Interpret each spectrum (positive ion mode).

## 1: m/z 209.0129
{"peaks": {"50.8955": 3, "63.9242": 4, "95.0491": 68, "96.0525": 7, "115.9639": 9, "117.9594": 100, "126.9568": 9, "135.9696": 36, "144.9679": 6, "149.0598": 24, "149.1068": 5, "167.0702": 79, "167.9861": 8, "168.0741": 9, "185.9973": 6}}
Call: Likely inorganic or metal-containing ion. This scan alone may not settle the call. Confidence 0.78. tR 148 s.

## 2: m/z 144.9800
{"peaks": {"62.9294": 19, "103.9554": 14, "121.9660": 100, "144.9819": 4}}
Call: Likely inorganic or metal-containing ion. This scan alone may not settle the call. Confidence 0.78. tR 149 s.

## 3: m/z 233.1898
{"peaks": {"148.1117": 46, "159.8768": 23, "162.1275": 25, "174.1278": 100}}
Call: Composition C16H25O+; not identified further. This scan alone may not settle the call. tR 149 s.

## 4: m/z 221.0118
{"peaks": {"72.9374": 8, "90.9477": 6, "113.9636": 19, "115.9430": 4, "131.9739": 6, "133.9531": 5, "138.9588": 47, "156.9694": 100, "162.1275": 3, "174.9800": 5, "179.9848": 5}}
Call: Likely inorganic or metal-containing ion. Confidence 0.80. tR 150 s.

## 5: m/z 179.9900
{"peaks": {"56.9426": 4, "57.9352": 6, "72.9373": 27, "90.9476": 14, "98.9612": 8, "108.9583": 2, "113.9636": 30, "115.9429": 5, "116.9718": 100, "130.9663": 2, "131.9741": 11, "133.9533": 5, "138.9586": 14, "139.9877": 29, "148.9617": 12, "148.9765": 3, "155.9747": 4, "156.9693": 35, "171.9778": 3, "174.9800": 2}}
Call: Likely inorganic or metal-containing ion. Confidence 0.80. tR 150 s.

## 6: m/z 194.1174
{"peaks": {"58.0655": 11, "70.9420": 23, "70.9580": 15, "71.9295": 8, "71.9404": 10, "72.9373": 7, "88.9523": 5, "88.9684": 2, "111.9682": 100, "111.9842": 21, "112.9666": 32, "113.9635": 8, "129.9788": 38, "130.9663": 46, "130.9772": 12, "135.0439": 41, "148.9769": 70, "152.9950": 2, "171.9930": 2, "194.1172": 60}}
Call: Ion C11H16NO2+, likely [M]+ of C11H16NO2; structure open. Some main peaks are unassigned, so the spectrum may be mixed. tR 151 s.

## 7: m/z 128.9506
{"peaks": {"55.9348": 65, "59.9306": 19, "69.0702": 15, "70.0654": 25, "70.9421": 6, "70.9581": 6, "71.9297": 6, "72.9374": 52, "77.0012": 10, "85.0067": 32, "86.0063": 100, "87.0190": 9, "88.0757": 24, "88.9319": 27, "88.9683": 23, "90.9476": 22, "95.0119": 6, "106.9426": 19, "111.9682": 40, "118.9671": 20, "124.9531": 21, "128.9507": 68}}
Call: Likely inorganic or metal-containing ion. Confidence 0.80. tR 151 s.

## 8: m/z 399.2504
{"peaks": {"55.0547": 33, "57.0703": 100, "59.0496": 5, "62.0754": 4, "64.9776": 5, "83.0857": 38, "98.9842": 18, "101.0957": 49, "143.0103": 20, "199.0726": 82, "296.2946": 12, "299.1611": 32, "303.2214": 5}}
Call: Composition C18H40O7P+; not identified further. Likely class: Organic phosphoric acids and derivatives. Confidence 1.00. tR 153 s.

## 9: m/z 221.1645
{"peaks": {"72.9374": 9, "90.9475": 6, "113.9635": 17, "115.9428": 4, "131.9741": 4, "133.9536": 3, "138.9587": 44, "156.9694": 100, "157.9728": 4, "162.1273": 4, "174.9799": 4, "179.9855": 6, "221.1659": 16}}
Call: Likely inorganic or metal-containing ion. Confidence 0.80. tR 154 s.

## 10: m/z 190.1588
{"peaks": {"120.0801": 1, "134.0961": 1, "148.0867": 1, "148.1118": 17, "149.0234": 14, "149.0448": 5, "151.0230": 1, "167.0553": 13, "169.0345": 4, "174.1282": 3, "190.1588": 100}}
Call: Composition C13H20N+; not identified further. This scan alone may not settle the call. tR 154 s.

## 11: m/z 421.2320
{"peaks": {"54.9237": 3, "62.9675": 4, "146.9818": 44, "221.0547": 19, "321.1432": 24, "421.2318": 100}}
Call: Tentatively Tri(butoxyethyl)phosphate, CCCCOCCOP(=O)(OCCOCCCC)OCCOCCCC (C18H39O7P, [M+Na]+). Likely class: Organic phosphoric acids and derivatives. Confidence 0.60. tR 155 s.
Structure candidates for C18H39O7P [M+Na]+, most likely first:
  Tri(butoxyethyl)phosphate, CCCCOCCOP(=O)(OCCOCCCC)OCCOCCCC 0.69
  something else 0.31

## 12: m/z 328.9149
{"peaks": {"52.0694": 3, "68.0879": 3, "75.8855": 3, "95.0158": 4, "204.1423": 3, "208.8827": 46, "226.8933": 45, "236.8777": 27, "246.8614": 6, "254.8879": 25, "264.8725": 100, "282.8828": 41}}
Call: Likely inorganic or metal-containing ion. Confidence 0.80. tR 155 s.

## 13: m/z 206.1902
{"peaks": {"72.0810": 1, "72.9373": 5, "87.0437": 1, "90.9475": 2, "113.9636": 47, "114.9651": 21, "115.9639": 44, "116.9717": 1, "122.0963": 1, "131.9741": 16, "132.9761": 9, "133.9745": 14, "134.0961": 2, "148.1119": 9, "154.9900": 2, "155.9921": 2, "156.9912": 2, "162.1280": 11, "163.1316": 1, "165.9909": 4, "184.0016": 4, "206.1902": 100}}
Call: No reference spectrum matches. Formula: undetermined. tR 156 s.

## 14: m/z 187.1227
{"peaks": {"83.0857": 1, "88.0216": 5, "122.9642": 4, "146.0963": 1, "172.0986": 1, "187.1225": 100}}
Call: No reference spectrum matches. Formula: undetermined. tR 157 s.

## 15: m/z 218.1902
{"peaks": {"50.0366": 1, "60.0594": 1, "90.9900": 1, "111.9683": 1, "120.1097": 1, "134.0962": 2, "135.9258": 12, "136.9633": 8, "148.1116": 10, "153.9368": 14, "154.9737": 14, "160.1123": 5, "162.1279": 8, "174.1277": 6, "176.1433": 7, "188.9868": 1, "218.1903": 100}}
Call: Best ion formula, uncertain: C15H24N+. tR 157 s.

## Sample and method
Mass spectrometer: Q Exactive
Study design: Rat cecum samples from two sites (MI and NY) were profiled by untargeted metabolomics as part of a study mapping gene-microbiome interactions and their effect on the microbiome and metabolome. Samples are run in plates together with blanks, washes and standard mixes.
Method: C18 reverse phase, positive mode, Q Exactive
Run type: blank
Title: CMI - SEED - Cecum Metabolomics
